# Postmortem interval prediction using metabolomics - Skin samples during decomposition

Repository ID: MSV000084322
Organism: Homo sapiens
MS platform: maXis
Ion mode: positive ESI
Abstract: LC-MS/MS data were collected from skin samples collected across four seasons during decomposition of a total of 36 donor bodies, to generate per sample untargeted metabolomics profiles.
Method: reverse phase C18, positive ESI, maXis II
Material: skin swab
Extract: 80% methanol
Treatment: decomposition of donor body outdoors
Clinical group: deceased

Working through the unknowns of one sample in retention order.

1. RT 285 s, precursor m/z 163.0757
89.064 | 7 / 105.018 | 6 / 105.035 | 37 [C7H5O+ (C3H6O lost)] / 127.999 | 2 / 163.077 | 100 [precursor]
Result: Ion formula probably C10H11O2+. Possibly formed in the source.

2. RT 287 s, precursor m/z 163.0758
89.064 | 10 / 91.042 | 2 / 101.101 | 4 / 105.015 | 8 / 105.035 | 63 [C7H5O+ (C3H6O lost)]
145.094 | 4 / 163.074 | 100 [precursor]
Result: Composition C10H11O2+; not identified further. This scan alone may not settle the call.
Possible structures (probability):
0.22 Allyl benzoate, C=CCOC(=O)c1ccccc1 as [M+H]+
0.11 Benzoylacetone, CC(=O)CC(=O)c1ccccc1 as [M+H]+
0.10 3-hydroxypropyl benzoate, O=C(OCCCO)c1ccccc1 as [M+H-H2O]+
0.03 cyclopropyl benzoate, O=C(OC1CC1)c1ccccc1 as [M+H]+
0.54 not listed

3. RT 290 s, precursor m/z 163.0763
105.035 | 20 [C7H5O+ (C3H6O lost)] / 107.073 | 10 / 145.090 | 4 / 163.074 | 100 [precursor]
Result: Ion formula probably C10H11O2+. Possibly formed in the source.

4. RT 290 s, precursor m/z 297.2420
91.052 | 5 / 94.075 | 9 / 109.098 | 8 / 111.079 | 10 [C7H11O+ (C11H22O2 lost)] / 114.092 | 5
121.104 | 16 / 131.085 | 4 [C10H11+ (C8H22O3 lost)] / 133.083 | 5 / 147.120 | 4 / 155.099 | 4
165.137 | 4 / 177.170 | 5 / 185.149 | 6 / 195.141 | 8 / 201.156 | 5
210.125 | 6 / 213.186 | 5 [C13H25O2+ (C5H8O lost)] / 235.036 | 5 / 235.163 | 5 / 237.087 | 6
277.192 | 7 / 278.228 | 6 / 279.132 | 5 / 279.159 | 6 / 279.230 | 100 [C18H31O2+ (H2O lost)]
280.229 | 19 / 281.219 | 5 / 295.179 | 5
Result: Ion formula probably C18H33O3+.

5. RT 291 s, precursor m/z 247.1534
89.022 | 96 [C3H5O3+ (C9H18O2 lost)] / 99.012 | 4 / 107.034 | 6 [C3H7O4+ (C9H16O lost)] / 109.102 | 3 / 115.072 | 2
117.017 | 9 [C4H5O4+ (C8H18O lost)] / 124.062 | 4 / 124.085 | 6 / 135.029 | 15 [C4H7O5+ (C8H16 lost)] / 136.033 | 4
145.086 | 54 [C7H13O3+ (C5H10O2 lost)] / 146.084 | 5 / 155.052 | 4 / 155.069 | 3 / 173.080 | 100 [C8H13O4+ (C4H10O lost)]
173.119 | 4 / 174.088 | 16 / 175.079 | 3 / 184.072 | 4 / 191.020 | 3
191.089 | 29 [C8H15O5+ (C4H8 lost)] / 192.089 | 4 / 193.077 | 4 / 193.100 | 3 / 193.116 | 4
214.992 | 2 / 230.137 | 2 / 231.119 | 3
Result: Likely dibutyl (s)-malate, CCCCOC(=O)CC(O)C(=O)OCCCC (C12H22O5, [M+H]+).
Possible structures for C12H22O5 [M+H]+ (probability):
0.72 dibutyl (s)-malate, CCCCOC(=O)CC(O)C(=O)OCCCC
0.28 not listed

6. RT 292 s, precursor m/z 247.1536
89.023 | 100 [C3H5O3+ (C9H18O2 lost)] / 107.032 | 22 / 117.020 | 8 / 124.089 | 26 / 133.098 | 10
135.028 | 12 [C4H7O5+ (C8H16 lost)] / 145.009 | 12 / 145.062 | 12 / 145.087 | 60 [C7H13O3+ (C5H10O2 lost)] / 155.065 | 10
173.078 | 39 / 174.078 | 9 / 190.118 | 5 / 191.089 | 15 / 192.081 | 12
192.107 | 9 / 193.075 | 12 / 199.067 | 6 / 201.137 | 8 / 205.120 | 12
208.175 | 11 / 209.063 | 11 / 247.151 | 32
Result: Likely formula C12H22O5 ([M+H]+, ion C12H23O5+). This scan alone may not settle the call.
Possible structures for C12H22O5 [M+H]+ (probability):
0.17 dibutyl (s)-malate, CCCCOC(=O)CC(O)C(=O)OCCCC
0.05 butyl 2-(2-butoxy-2-oxoethoxy)acetate, CCCCOC(=O)COCC(=O)OCCCC
0.78 not listed

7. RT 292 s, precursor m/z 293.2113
93.072 | 12 [C7H9+] / 95.049 | 6 [C6H7O+ (C12H22O2 lost)] / 105.020 | 6 / 107.043 | 12 / 109.103 | 9
119.078 | 6 / 121.105 | 18 / 125.098 | 6 / 131.089 | 7 / 133.085 | 6
134.105 | 7 / 149.092 | 14 / 159.096 | 8 / 163.086 | 6 / 167.107 | 7 [C10H15O2+ (C8H14O lost)]
175.114 | 6 / 177.121 | 7 / 193.150 | 6 / 233.154 | 6 [C15H21O2+ (C3H8O lost)] / 247.199 | 6
257.192 | 15 [C18H25O+ (2 H2O lost)] / 259.212 | 6 / 275.166 | 11 / 275.199 | 82 [C18H27O2+ (H2O lost)] / 276.201 | 17
277.202 | 9 / 291.201 | 6 / 293.210 | 100 [precursor]
Result: Ion formula probably C18H29O3+.

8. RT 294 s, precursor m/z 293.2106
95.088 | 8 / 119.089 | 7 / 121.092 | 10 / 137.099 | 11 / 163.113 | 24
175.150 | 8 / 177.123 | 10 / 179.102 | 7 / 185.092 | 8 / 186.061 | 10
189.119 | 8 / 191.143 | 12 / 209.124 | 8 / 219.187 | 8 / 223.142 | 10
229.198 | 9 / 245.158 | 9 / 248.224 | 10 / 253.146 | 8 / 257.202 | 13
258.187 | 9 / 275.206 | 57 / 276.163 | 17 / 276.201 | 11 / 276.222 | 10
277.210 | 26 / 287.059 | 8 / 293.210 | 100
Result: Ion formula probably C18H29O3+. Much of the strong signal is not assigned to this ion.

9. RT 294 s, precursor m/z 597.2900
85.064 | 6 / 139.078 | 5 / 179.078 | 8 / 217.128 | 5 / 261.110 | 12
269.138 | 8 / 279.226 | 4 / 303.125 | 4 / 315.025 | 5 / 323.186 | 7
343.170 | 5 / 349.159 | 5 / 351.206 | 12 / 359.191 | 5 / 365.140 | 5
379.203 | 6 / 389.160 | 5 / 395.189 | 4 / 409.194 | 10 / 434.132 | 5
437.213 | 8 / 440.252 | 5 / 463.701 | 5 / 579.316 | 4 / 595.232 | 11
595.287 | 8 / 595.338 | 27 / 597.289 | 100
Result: Ion formula probably C28H46NaO12+. This ion alone may not settle the call.

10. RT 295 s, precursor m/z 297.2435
93.069 | 4 / 95.085 | 4 / 107.075 | 3 / 109.101 | 4 [C8H13+ (C10H20O3 lost)] / 111.081 | 4
119.090 | 3 / 121.092 | 4 / 123.128 | 3 / 127.112 | 11 [C8H15O+ (C10H18O2 lost)] / 135.115 | 5
147.110 | 3 / 149.133 | 3 / 151.145 | 4 / 153.135 | 3 / 169.128 | 4
179.139 | 3 / 205.198 | 3 / 233.226 | 14 [C17H29+ (CH2O2 + H2O lost)] / 243.195 | 9 [C14H27O3+ (C4H6 lost)] / 257.244 | 4
261.221 | 16 [C18H29O+ (2 H2O lost)] / 262.219 | 4 / 263.205 | 3 / 277.208 | 5 / 279.144 | 3
279.235 | 100 [C18H31O2+ (H2O lost)] / 280.235 | 17 / 297.241 | 31 [precursor]
Result: Likely formula C18H32O3 ([M+H]+, ion C18H33O3+).

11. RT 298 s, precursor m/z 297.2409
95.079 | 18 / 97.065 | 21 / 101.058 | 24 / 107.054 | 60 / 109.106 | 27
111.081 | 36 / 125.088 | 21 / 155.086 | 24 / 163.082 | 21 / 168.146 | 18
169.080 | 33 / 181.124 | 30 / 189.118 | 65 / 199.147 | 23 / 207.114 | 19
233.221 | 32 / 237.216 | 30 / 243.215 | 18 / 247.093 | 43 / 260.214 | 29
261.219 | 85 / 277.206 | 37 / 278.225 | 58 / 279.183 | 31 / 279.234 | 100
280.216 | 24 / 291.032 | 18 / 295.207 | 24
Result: Ion formula probably C18H33O3+. Much of the strong signal is not assigned to this ion.

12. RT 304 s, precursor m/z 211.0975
105.034 | 37 [C7H5O+ benzoyl] / 106.036 | 3 / 109.087 | 2 / 123.037 | 3 / 135.116 | 2
137.136 | 3 / 145.105 | 4 / 148.964 | 2 / 149.011 | 5 / 149.035 | 13
149.060 | 100 [C9H9O2+ (*CCOC(=O)c1ccccc1)] / 150.060 | 8 / 157.106 | 2 / 163.004 | 3 / 179.001 | 4
183.169 | 2 / 193.121 | 3
Result: Likely 2-(2-Hydroxyethoxy)ethyl benzoate, O=C(OCCOCCO)c1ccccc1 (C11H14O4, [M+H]+). Class: Benzene and substituted derivatives. This scan alone may not settle the call.
Possible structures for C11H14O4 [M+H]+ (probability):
0.75 2-(2-Hydroxyethoxy)ethyl benzoate, O=C(OCCOCCO)c1ccccc1
0.25 not listed

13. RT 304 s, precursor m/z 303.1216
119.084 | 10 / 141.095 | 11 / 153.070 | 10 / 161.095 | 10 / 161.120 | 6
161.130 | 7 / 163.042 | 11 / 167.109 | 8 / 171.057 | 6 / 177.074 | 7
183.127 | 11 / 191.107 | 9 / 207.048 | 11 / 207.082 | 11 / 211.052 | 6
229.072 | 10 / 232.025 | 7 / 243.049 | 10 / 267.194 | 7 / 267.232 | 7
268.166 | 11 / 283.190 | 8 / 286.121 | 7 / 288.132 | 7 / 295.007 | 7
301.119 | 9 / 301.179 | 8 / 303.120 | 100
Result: Ion formula probably C17H19O5+. This ion alone may not settle the call.

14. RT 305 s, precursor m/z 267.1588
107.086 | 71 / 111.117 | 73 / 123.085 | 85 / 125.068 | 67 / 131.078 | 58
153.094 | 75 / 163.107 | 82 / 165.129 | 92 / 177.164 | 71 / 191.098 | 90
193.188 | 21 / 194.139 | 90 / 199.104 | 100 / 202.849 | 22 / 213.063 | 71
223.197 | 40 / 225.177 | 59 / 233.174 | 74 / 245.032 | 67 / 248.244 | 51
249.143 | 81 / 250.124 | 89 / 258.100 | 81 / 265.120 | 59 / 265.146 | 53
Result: Mass differences fit H2S to 233.174. Small ions: 111.117 C8H15+.

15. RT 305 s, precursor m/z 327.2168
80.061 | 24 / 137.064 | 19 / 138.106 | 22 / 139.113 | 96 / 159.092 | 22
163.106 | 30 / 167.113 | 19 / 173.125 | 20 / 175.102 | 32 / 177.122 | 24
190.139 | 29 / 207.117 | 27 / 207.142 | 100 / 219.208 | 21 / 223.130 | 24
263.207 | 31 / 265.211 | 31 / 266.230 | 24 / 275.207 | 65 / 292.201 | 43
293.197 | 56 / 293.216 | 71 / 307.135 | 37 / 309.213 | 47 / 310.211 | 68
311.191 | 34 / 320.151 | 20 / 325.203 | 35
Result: Composition C18H31O5+; not identified further. This scan alone may not settle the call. Much of the strong signal is not assigned to this ion.

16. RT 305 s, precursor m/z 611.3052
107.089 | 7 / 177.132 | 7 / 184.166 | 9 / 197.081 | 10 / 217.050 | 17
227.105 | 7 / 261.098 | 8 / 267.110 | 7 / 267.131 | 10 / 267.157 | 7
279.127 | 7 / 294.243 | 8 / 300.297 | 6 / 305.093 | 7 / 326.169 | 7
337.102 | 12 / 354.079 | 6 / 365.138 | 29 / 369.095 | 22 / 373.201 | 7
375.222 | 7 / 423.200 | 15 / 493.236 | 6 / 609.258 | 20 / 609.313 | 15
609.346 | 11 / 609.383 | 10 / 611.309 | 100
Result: Composition C29H48NaO12+; not identified further. This ion alone may not settle the call.

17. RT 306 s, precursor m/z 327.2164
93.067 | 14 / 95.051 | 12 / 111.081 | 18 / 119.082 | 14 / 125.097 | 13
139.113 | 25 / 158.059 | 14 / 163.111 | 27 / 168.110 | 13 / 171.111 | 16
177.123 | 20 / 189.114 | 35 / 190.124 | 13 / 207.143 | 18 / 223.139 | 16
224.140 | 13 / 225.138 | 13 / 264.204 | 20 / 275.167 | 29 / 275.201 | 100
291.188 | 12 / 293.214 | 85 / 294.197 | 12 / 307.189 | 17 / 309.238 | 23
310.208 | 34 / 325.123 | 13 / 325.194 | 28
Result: Composition C18H31O5+; not identified further. This scan alone may not settle the call. Much of the strong signal is not assigned to this ion.

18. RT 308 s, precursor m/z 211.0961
93.075 | 3 / 95.083 | 5 / 105.033 | 38 [C7H5O+ benzoyl] / 106.036 | 3 / 111.122 | 3
123.049 | 4 / 127.147 | 3 / 147.094 | 3 / 149.025 | 5 [C8H5O3+ (C3H10O lost)] / 149.060 | 100 [C9H9O2+ (*CCOC(=O)c1ccccc1)]
150.064 | 17 / 169.022 | 2 / 192.093 | 3 / 193.130 | 4
Result: Likely 2-(2-Hydroxyethoxy)ethyl benzoate, O=C(OCCOCCO)c1ccccc1 (C11H14O4, [M+H]+). Class: Benzene and substituted derivatives. This scan alone may not settle the call.
Possible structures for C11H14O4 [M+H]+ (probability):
0.76 2-(2-Hydroxyethoxy)ethyl benzoate, O=C(OCCOCCO)c1ccccc1
0.24 not listed

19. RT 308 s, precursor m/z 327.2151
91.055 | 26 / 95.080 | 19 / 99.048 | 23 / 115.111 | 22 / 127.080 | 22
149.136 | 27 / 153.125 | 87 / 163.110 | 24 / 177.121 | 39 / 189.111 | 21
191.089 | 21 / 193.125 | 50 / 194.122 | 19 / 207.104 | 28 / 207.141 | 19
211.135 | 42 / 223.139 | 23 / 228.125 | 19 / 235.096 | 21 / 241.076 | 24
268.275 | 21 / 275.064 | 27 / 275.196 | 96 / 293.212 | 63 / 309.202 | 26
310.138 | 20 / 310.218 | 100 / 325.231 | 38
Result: Ion formula probably C18H31O5+. This scan alone may not settle the call. Much of the strong signal is not assigned to this ion.
